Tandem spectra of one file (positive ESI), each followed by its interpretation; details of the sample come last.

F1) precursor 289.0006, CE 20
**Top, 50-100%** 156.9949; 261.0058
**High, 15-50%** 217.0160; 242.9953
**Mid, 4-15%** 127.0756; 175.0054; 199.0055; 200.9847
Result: Reads as iron adduct ion (FeC9H13O7+). Confidence 0.63.

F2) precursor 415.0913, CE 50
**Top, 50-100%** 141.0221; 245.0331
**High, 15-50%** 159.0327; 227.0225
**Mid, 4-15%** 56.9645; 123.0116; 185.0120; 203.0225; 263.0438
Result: Reads as metal adduct ion. Confidence 0.73.

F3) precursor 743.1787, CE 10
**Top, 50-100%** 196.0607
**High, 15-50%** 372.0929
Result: C30H35N2O20+; most likely C15H17NO10 as [2M+H]+. No structure assigned. This ion alone may not settle the call. Confidence 0.88.
Annotated peaks: 196.0607 C9H10NO4+; 372.0929 C15H18NO10+

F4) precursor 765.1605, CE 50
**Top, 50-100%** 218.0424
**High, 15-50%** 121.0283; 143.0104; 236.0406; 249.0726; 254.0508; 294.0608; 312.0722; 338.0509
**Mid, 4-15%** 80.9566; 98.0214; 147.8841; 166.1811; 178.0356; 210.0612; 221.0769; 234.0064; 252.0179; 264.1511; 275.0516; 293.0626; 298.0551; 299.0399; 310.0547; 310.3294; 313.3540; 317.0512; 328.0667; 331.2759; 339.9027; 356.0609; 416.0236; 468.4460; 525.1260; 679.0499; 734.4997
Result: C30H34N2NaO20+; most likely C15H17NO10 as [2M+Na]+. No structure assigned. This ion alone may not settle the call. Confidence 0.84.
Annotated peaks: 98.0214 C2H5NNaO2+; 121.0283 C7H5O2+; 143.0104 C7H4NaO2+; 178.0356 C5H8NO6+; 210.0612 C6H12NO7+; 218.0424 C9H9NNaO4+; 221.0769 C7H13N2O6+; 236.0406 C7H10NO8+; 249.0726 C8H13N2O7+; 254.0508 C7H12NO9+; 275.0516 C9H11N2O8+; 293.0626 C9H13N2O9+; 294.0608 C13H12NO7+; 299.0399 C12H11O9+; 310.0547 C11H13NNaO8+; 312.0722 C13H14NO8+; 317.0512 C12H13O10+; 328.0667 C13H14NO9+; 338.0509 C14H12NO9+; 356.0609 C14H14NO10+; 416.0236 C16H11NNaO11+; 525.1260 C23H25O14+; 679.0499 C24H20N2NaO20+ (C6H14 lost)

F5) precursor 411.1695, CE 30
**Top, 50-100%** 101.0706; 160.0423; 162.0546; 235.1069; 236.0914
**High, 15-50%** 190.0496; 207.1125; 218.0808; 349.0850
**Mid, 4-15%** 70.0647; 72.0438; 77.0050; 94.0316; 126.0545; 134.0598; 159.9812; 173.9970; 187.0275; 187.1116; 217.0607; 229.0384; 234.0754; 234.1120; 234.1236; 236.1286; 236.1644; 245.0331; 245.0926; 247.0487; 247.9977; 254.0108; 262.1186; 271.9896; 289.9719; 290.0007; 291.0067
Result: C18H27N4O5S+; most likely C18H26N4O5S as [M+H]+. No structure assigned. This scan alone may not settle the call. Confidence 0.86.
Annotated peaks: 70.0647 C4H8N+; 72.0438 C3H6NO+; 77.0050 C2H5OS+; 94.0316 C2H8NOS+; 101.0706 C4H9N2O+; 126.0545 C6H8NO2+; 134.0598 C8H8NO+; 159.9812 C3H2N3O3S+; 160.0423 C6H10NO2S+; 162.0546 C9H8NO2+; 173.9970 C4H4N3O3S+; 187.1116 C13H15O+; 190.0496 C10H8NO3+; 207.1125 C11H15N2O2+; 218.0808 C12H12NO3+ (C6H15N3O2S lost); 229.0384 C7H9N4O3S+ (C11H18O2 lost); 234.1120 C13H16NO3+ (C5H11N3O2S lost); 234.1236 C12H16N3O2+ (C6H11NO3S lost); 236.0914 C12H14NO4+ (C6H13N3OS lost); 236.1286 C13H18NO3+ (C5H9N3O2S lost); 236.1644 C14H22NO2+ (C4H5N3O3S lost); 262.1186 C13H16N3O3+ (C5H11NO2S lost)
Chance of each structure for C18H26N4O5S [M+H]+: CCNC(=O)C(NC(=O)C(N)c1ccc(O)cc1)C1NC(C(=O)O)C(C)(C)S1 (in silico): 0.12; not listed: 0.88

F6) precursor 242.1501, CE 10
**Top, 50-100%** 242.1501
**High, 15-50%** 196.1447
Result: C11H20N3O3+; most likely C11H19N3O3 as [M+H]+. No structure assigned. Confidence 0.85.
Annotated peaks: 196.1447 C10H18N3O+ (CH2O2 lost); 242.1501 C11H20N3O3+ (precursor)

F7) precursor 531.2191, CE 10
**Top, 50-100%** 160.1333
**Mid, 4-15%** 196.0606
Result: Ranked ion formulas (unconfirmed): C23H35N2O12+ (100% of fragment height). Assuming C23H35N2O12+: assigned ions: 196.0606 C9H10NO4+, 160.1333 C8H18NO2+.

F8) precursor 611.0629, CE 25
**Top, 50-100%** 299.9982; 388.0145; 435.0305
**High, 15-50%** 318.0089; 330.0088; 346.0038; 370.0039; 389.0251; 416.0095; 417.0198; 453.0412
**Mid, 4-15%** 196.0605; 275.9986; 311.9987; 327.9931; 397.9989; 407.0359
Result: Losses from the precursor: C6H8O6 to 435.0305. Ranked ion formulas (unconfirmed): C23H19N2O18+ (100% of fragment height).

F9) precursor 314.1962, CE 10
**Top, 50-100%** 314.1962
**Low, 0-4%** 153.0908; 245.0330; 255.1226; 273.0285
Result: Tentative composition C16H28NO5+. Confidence 0.64.
Annotated peaks: 153.0908 C9H13O2+ (C7H15NO3 lost); 255.1226 C13H19O5+ (C3H9N lost); 314.1962 C16H28NO5+ (precursor)

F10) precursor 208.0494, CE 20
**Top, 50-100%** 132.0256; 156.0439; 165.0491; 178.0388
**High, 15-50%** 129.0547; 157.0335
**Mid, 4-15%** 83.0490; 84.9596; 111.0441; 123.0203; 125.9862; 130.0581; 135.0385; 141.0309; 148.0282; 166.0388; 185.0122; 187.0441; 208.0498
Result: Losses from the precursor: CH2O to 178.0388, C2H2O to 166.0388. Fragments with one fitting formula: 129.0547 C6H9O3+.

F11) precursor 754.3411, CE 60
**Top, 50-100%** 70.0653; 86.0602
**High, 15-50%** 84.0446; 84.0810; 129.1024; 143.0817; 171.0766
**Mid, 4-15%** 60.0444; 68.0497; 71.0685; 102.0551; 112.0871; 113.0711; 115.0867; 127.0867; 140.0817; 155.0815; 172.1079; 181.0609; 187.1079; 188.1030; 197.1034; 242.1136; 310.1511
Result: Fragments with one fitting formula: 171.0766 C7H11N2O3+, 155.0815 C7H11N2O2+, 143.0817 C6H11N2O2+, 129.1024 C6H13N2O+, 127.0867 C6H11N2O+, 115.0867 C5H11N2O+, 113.0711 C5H9N2O+, 112.0871 C5H10N3+, 102.0551 C4H8NO2+, 86.0602 C4H8NO+, 84.0810 C5H10N+, 84.0446 C4H6NO+, 70.0653 C4H8N+, 68.0497 C4H6N+. Ranked ion formulas (unconfirmed): C36H48N7O11+ (100% of fragment height).

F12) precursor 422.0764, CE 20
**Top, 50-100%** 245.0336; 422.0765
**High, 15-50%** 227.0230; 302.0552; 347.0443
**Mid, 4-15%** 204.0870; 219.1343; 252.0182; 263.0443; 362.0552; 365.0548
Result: Losses from the precursor: C2H5NO2 to 347.0443. Ranked ion formulas (unconfirmed): C15H22NO9P2+ (94% of fragment height); C20H18NNaO6P+ (94% of fragment height).

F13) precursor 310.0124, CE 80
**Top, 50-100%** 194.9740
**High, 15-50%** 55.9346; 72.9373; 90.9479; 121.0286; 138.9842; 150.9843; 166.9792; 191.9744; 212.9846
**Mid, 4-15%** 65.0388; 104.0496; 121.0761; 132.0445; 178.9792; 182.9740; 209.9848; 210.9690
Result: Reads as inorganic or metal-containing ion. Confidence 0.80.

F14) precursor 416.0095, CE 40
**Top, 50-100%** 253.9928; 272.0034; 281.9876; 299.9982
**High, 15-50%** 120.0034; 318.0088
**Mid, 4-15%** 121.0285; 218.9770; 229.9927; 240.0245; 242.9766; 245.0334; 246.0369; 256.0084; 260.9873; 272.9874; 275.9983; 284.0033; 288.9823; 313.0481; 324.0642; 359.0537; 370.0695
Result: Reads as metal adduct ion. Confidence 0.51.

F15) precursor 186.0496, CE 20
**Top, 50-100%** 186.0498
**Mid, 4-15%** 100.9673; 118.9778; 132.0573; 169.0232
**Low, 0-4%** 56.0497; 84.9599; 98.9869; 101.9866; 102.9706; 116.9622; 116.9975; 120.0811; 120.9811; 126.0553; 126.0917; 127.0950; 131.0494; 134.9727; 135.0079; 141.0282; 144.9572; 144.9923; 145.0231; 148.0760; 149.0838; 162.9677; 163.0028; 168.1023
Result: Losses from the precursor: NH3 to 169.0232, CH3NO to 141.0282. Fragments with one fitting formula: 56.0497 C3H6N+.

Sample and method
Source given for the study: Homo sapiens
Title: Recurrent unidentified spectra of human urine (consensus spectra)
